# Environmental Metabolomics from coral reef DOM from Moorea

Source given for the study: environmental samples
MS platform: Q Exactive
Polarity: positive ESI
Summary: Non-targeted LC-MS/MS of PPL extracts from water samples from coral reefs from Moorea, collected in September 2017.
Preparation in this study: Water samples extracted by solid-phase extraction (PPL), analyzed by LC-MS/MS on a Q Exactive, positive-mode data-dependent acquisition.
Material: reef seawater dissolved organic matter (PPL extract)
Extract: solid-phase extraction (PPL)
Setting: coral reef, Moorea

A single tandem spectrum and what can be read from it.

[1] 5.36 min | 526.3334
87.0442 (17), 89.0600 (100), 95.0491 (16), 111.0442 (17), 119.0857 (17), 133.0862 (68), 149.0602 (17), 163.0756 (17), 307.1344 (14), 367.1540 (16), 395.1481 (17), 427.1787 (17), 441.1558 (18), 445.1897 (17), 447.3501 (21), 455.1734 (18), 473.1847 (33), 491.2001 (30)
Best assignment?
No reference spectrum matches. No formula scored well. Small ions: 133.0862 C6H13O3+, 119.0857 C9H11+, 111.0442 C6H7O2+, 95.0491 C6H7O+, 89.0600 C4H9O2+, 87.0442 C4H7O2+. Commonly read as 133.0862 (polyethylene glycol unit), 89.0600 (polyethylene glycol unit), though other structures fit.
